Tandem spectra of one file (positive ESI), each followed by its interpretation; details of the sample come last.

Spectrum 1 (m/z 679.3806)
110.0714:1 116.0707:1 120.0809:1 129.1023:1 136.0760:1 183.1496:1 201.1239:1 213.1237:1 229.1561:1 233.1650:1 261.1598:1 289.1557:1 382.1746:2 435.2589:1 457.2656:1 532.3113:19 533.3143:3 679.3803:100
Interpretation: C34H52N6NaO7+; most likely C34H52N6O7 as [M+Na]+. No structure assigned. Observed at 213 s.
Possible structures for C34H52N6O7 [M+Na]+ (probability): CC(C)C(N)C(=O)NC(C(=O)NC(C(=O)N1CCCC1C(=O)N1CCCC1C(=O)NC(Cc1ccccc1)C(=O)O)C(C)C)C(C)C (0.17); something else (0.83)
Peak assignments: 110.0714 C5H8N3+; 116.0707 C5H10NO2+; 382.1746 C19H25N3NaO4+; 679.3803 C34H52N6NaO7+ precursor

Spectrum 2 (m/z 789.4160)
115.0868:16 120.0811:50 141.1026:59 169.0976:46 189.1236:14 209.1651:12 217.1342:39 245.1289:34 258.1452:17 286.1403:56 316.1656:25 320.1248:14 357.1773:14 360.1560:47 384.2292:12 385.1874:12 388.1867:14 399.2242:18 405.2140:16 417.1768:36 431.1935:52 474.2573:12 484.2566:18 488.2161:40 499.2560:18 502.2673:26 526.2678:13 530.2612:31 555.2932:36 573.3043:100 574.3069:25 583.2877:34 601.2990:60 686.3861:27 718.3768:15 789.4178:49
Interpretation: Tentative composition C37H57N8O11+. Observed at 217 s.
Peak assignments: 115.0868 C5H11N2O+; 141.1026 C7H13N2O+; 169.0976 C8H13N2O2+; 189.1236 C8H17N2O3+; 209.1651 C12H21N2O+; 217.1342 C13H17N2O+; 245.1289 C14H17N2O2+; 258.1452 C11H20N3O4+; 316.1656 C17H22N3O3+; 384.2292 C22H30N3O3+; 388.1867 C20H26N3O5+; 474.2573 C20H36N5O8+; 484.2566 C25H34N5O5+; 502.2673 C25H36N5O6+; 686.3861 C34H52N7O8+; 718.3768 C34H52N7O10+ (C3H5NO lost); 789.4178 C37H57N8O11+ precursor

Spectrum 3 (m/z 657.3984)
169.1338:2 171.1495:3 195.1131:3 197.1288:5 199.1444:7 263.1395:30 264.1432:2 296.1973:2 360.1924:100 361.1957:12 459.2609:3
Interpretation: [M+H]+ of C34H52N6O7; probably CC(C)C(N)C(=O)NC(C(=O)NC(C(=O)N1CCCC1C(=O)N1CCCC1C(=O)NC(Cc1ccccc1)C(=O)O)C(C)C)C(C)C or a near isomer. Observed at 217 s.
Possible structures for C34H52N6O7 [M+H]+ (probability): CC(C)C(N)C(=O)NC(C(=O)NC(C(=O)N1CCCC1C(=O)N1CCCC1C(=O)NC(Cc1ccccc1)C(=O)O)C(C)C)C(C)C (0.72); something else (0.28)
Peak assignments: 197.1288 C10H17N2O2+; 199.1444 C10H19N2O2+; 263.1395 C14H19N2O3+; 360.1924 C19H26N3O4+

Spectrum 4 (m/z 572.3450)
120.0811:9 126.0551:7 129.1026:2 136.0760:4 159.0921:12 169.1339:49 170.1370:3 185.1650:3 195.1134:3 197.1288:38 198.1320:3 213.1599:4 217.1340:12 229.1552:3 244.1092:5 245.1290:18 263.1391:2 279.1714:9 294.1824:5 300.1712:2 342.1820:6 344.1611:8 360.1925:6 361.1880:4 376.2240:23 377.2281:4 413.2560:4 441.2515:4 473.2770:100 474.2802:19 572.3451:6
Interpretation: [M+H]+ of C30H45N5O6; a weak lead is CC(C)CC(NC(=O)C(Cc1ccccc1)NC(=O)C1CCCN1C(=O)C1CCCN1C(=O)C(N)C(C)C)C(=O)O or something close to it. Observed at 219 s.
Possible structures for C30H45N5O6 [M+H]+ (probability): CC(C)CC(NC(=O)C(Cc1ccccc1)NC(=O)C1CCCN1C(=O)C1CCCN1C(=O)C(N)C(C)C)C(=O)O (0.54); CCC(C)C(NC(=O)C(Cc1ccccc1)NC(=O)C1CCCN1C(=O)C1CCCN1C(=O)C(N)C(C)C)C(=O)O (in silico) (0.05); something else (0.41)
Peak assignments: 126.0551 C6H8NO2+; 159.0921 C10H11N2+; 169.1339 C9H17N2O+; 197.1288 C10H17N2O2+; 217.1340 C13H17N2O+; 245.1290 C14H17N2O2+; 279.1714 C15H23N2O3+; 294.1824 C15H24N3O3+; 342.1820 C19H24N3O3+; 344.1611 C18H22N3O4+; 360.1925 C19H26N3O4+; 376.2240 C20H30N3O4+; 413.2560 C23H33N4O3+; 473.2770 C25H37N4O5+ (C5H9NO lost); 572.3451 C30H46N5O6+ precursor

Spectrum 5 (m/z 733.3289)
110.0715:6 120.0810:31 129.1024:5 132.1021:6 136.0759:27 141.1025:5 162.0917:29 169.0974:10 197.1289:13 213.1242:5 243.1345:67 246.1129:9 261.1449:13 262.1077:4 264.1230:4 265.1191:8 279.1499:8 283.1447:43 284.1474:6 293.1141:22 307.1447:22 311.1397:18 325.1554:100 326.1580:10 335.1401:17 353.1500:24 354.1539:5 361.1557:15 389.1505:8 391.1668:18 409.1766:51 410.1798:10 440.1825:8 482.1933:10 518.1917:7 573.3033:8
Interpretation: Small ions: 169.0974 C8H13N2O2+, 132.1021 C6H14NO2+, 110.0715 C5H8N3+. Observed at 224 s.

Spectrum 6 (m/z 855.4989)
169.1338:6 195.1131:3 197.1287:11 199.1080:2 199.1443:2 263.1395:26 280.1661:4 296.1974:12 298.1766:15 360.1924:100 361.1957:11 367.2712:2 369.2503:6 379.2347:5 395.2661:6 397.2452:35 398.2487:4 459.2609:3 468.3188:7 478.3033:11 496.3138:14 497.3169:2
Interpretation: [M+H]+ of C43H66N8O10; a weak lead is CC(C)C(NC(=O)C(NC(=O)C1CCCN1C(=O)C(N)C(C)O)C(C)C)C(=O)NC(C(=O)N1CCCC1C(=O)N1CCCC1C(=O)NC(Cc1ccccc1)C(=O)O)C(C)C or something close to it. Class: Polypeptides. Observed at 226 s.
Possible structures for C43H66N8O10 [M+H]+ (probability): CC(C)C(NC(=O)C(NC(=O)C1CCCN1C(=O)C(N)C(C)O)C(C)C)C(=O)NC(C(=O)N1CCCC1C(=O)N1CCCC1C(=O)NC(Cc1ccccc1)C(=O)O)C(C)C (0.63); something else (0.37)
Peak assignments: 169.1338 C9H17N2O+; 197.1287 C10H17N2O2+; 263.1395 C14H19N2O3+; 280.1661 C14H22N3O3+; 296.1974 C15H26N3O3+

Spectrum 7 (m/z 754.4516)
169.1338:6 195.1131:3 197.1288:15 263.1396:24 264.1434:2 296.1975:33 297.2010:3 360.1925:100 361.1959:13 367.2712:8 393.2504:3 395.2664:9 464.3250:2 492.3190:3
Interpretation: C39H60N7O8+; most likely C39H59N7O8 as [M+H]+. No structure assigned. Class: Polypeptides. Observed at 226 s.
Possible structures for C39H59N7O8 [M+H]+ (probability): CC(C)C(N)C(=O)N1CCCC1C(=O)NC(C(=O)NC(C(=O)N1CCCC1C(=O)N1CCCC1C(=O)NC(Cc1ccccc1)C(=O)O)C(C)C)C(C)C (in silico) (0.12); something else (0.88)
Peak assignments: 169.1338 C9H17N2O+; 197.1288 C10H17N2O2+; 263.1396 C14H19N2O3+; 296.1975 C15H26N3O3+; 367.2712 C19H35N4O3+; 395.2664 C20H35N4O4+

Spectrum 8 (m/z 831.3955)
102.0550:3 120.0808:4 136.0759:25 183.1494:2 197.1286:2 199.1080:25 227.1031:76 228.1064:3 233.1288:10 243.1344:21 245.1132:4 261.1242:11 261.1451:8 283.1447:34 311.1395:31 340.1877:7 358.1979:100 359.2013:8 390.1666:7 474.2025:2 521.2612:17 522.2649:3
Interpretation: [M+H]+ of C43H54N6O11; a weak lead is CC(C)CC(NC(=O)C(CCC(=O)O)NC(=O)C1CCCN1C(=O)C(Cc1ccc(O)cc1)NC(=O)C(Cc1ccccc1)NC(=O)C(N)Cc1ccc(O)cc1)C(=O)O or something close to it. Observed at 226 s.
Possible structures for C43H54N6O11 [M+H]+ (probability): CC(C)CC(NC(=O)C(CCC(=O)O)NC(=O)C1CCCN1C(=O)C(Cc1ccc(O)cc1)NC(=O)C(Cc1ccccc1)NC(=O)C(N)Cc1ccc(O)cc1)C(=O)O (0.38); something else (0.62)
Peak assignments: 199.1080 C9H15N2O3+; 227.1031 C10H15N2O4+; 233.1288 C13H17N2O2+; 243.1344 C11H19N2O4+; 245.1132 C10H17N2O5+; 261.1242 C14H17N2O3+; 283.1447 C17H19N2O2+; 311.1395 C18H19N2O3+; 340.1877 C16H26N3O5+; 358.1979 C16H28N3O6+; 390.1666 C19H24N3O6+; 521.2612 C25H37N4O8+

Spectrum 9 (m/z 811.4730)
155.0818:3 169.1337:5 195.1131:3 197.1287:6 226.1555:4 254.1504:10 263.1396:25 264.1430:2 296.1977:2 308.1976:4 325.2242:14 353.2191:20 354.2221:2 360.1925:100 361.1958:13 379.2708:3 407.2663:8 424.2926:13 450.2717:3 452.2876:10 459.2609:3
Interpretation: Tentative composition C41H63N8O9+. Observed at 229 s.
Peak assignments: 169.1337 C9H17N2O+; 197.1287 C10H17N2O2+; 254.1504 C12H20N3O3+; 263.1396 C14H19N2O3+; 308.1976 C16H26N3O3+; 325.2242 C16H29N4O3+; 424.2926 C21H38N5O4+

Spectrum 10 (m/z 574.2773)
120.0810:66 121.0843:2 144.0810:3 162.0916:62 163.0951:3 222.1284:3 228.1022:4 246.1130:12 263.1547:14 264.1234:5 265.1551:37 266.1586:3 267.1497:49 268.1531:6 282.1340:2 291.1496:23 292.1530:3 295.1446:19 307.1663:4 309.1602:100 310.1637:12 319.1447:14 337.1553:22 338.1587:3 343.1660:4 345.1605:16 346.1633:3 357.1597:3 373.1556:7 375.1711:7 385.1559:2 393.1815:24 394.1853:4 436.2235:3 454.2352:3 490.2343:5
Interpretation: C29H40N3O9+; most likely C29H39N3O9 as [M+H]+. No structure assigned. Observed at 238 s.
Peak assignments: 162.0916 C10H12NO+; 246.1130 C14H16NO3+; 263.1547 C18H19N2+; 264.1234 C14H18NO4+; 265.1551 C14H21N2O3+; 267.1497 C17H19N2O+; 291.1496 C19H19N2O+; 295.1446 C18H19N2O2+; 307.1663 C16H23N2O4+; 309.1602 C19H21N2O2+; 319.1447 C20H19N2O2+; 337.1553 C20H21N2O3+; 393.1815 C23H25N2O4+; 490.2343 C28H32N3O5+ (CH8O4 lost)

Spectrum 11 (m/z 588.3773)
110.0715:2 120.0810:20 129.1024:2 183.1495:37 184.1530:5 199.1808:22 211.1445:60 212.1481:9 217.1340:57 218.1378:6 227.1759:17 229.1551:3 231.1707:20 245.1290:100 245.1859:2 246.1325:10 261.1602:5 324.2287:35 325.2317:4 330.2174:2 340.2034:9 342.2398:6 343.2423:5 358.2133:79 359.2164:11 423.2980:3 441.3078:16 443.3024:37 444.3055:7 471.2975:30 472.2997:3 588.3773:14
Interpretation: [M+H]+ of C31H49N5O6; a weak lead is CCC(C)C(NC(=O)C1CCCN1C(=O)C(N)Cc1ccccc1)C(=O)NC(CC(C)C)C(=O)NC(C(=O)O)C(C)C or something close to it. Class: Polypeptides. Observed at 241 s.
Possible structures for C31H49N5O6 [M+H]+ (probability): CCC(C)C(NC(=O)C(NC(=O)C1CCCN1C(=O)C(N)Cc1ccccc1)C(C)CC)C(=O)NC(C(=O)O)C(C)C (0.15); CCC(C)C(NC(=O)C1CCCN1C(=O)C(N)Cc1ccccc1)C(=O)NC(CC(C)C)C(=O)NC(C(=O)O)C(C)C (0.04); something else (0.81)
Peak assignments: 183.1495 C10H19N2O+; 199.1808 C11H23N2O+; 211.1445 C11H19N2O2+; 217.1340 C13H17N2O+; 227.1759 C12H23N2O2+; 231.1707 C11H23N2O3+; 245.1290 C14H17N2O2+; 261.1602 C15H21N2O2+; 324.2287 C17H30N3O3+; 342.2398 C17H32N3O4+; 358.2133 C20H28N3O3+; 441.3078 C22H41N4O5+; 443.3024 C25H39N4O3+; 471.2975 C26H39N4O4+; 588.3773 C31H50N5O6+ precursor

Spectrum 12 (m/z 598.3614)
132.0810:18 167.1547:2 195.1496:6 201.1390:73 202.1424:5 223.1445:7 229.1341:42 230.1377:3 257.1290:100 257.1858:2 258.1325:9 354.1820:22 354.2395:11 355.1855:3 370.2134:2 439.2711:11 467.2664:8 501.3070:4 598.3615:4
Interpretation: C32H48N5O6+; most likely C32H47N5O6 as [M+H]+. No structure assigned. Class: Carboxylic acids and derivatives. Observed at 253 s.
Peak assignments: 132.0810 C9H10N+; 195.1496 C11H19N2O+; 201.1390 C13H17N2+; 223.1445 C12H19N2O2+; 229.1341 C14H17N2O+; 257.1290 C15H17N2O2+; 354.1820 C20H24N3O3+; 354.2395 C18H32N3O4+; 439.2711 C25H35N4O3+; 467.2664 C26H35N4O4+; 598.3615 C32H48N5O6+ precursor

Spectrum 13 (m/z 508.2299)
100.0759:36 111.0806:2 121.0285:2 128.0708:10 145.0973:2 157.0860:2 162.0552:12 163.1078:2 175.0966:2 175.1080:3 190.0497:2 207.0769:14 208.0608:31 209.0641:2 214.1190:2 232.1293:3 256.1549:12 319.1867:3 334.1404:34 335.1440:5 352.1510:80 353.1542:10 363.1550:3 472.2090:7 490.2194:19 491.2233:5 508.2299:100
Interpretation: Tentative composition C24H34N3O9+. This ion alone may not settle the call. Observed at 277 s.
Peak assignments: 100.0759 C5H10NO+; 128.0708 C6H10NO2+; 162.0552 C9H8NO2+; 207.0769 C10H11N2O3+; 208.0608 C10H10NO4+; 256.1549 C13H22NO4+; 334.1404 C16H20N3O5+; 352.1510 C16H22N3O6+; 472.2090 C24H30N3O7+ (2 H2O lost); 490.2194 C24H32N3O8+ (H2O lost); 508.2299 C24H34N3O9+ precursor

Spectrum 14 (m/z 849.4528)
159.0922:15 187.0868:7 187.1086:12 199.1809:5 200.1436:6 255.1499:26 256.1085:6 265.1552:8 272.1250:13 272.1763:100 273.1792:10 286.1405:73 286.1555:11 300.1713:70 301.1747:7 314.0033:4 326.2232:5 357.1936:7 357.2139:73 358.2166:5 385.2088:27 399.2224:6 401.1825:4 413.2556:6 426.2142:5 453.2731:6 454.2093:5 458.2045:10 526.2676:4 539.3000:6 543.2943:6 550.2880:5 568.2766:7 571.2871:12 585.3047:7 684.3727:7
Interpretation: [M+H]+ of C43H60N8O10; a weak lead is CCC(C)C(NC(=O)C(N)Cc1c[nH]c2ccccc12)C(=O)NC(CC(C)C)C(=O)NCC(=O)NC(CC(=O)O)C(=O)NC(C(=O)NC(Cc1ccccc1)C(=O)O)C(C)C or something close to it. Observed at 278 s.
Peak assignments: 159.0922 C10H11N2+; 187.0868 C11H11N2O+; 187.1086 C8H15N2O3+; 199.1809 C11H23N2O+; 200.1436 C14H18N+; 255.1499 C16H19N2O+; 256.1085 C14H14N3O2+; 265.1552 C14H21N2O3+; 272.1763 C16H22N3O+; 286.1555 C16H20N3O2+; 300.1713 C17H22N3O2+; 326.2232 C20H28N3O+; 399.2224 C17H35O10+; 413.2556 C23H33N4O3+; 453.2731 C23H33N8O2+; 458.2045 C22H28N5O6+; 526.2676 C27H36N5O6+; 550.2880 C26H40N5O8+; 568.2766 C29H38N5O7+; 571.2871 C28H39N6O7+

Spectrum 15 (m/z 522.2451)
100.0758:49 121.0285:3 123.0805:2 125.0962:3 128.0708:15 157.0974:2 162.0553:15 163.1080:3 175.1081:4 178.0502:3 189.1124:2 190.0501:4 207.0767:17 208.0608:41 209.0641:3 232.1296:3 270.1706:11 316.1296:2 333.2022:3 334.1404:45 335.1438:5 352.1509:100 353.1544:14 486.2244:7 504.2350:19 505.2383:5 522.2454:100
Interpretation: C25H36N3O9+; most likely C25H35N3O9 as [M+H]+. No structure assigned. Observed at 296 s.
Possible structures for C25H35N3O9 [M+H]+ (probability): COC(=O)CCCCCCC(=O)N(O)CCCCC(NC(=O)C1COC(c2ccccc2O)=N1)C(=O)O (in silico) (0.10); something else (0.90)
Peak assignments: 100.0758 C5H10NO+; 128.0708 C6H10NO2+; 162.0553 C9H8NO2+; 190.0501 C10H8NO3+; 207.0767 C10H11N2O3+; 208.0608 C10H10NO4+; 270.1706 C14H24NO4+; 334.1404 C16H20N3O5+; 352.1509 C16H22N3O6+; 486.2244 C25H32N3O7+ (2 H2O lost); 504.2350 C25H34N3O8+ (H2O lost); 522.2454 C25H36N3O9+ precursor

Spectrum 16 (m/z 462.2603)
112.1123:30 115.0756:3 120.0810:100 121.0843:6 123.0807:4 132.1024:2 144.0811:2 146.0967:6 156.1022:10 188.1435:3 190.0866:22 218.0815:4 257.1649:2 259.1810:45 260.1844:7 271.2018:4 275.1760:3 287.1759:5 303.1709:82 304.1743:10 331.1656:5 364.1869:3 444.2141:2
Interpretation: C24H36N3O6+; most likely C24H35N3O6 as [M+H]+. No structure assigned. Class: Carboxylic acids and derivatives. Observed at 298 s.
Peak assignments: 112.1123 C7H14N+; 146.0967 C10H12N+; 156.1022 C8H14NO2+; 190.0866 C11H12NO2+; 259.1810 C16H23N2O+; 271.2018 C14H27N2O3+; 287.1759 C17H23N2O2+; 303.1709 C17H23N2O3+; 331.1656 C18H23N2O4+

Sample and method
Sample origin: Mycobacterium sp. OK887
Instrument: Q Exactive
Study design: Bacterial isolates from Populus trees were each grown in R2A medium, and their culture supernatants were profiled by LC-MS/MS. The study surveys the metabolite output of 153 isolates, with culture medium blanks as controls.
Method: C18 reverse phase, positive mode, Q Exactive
Strain: Mycobacterium sp. OK887
Material: culture supernatant
Extract: methanol-water (1:1)
Medium: R2A
Study: Populus trees 153 microbial isolates
Accession: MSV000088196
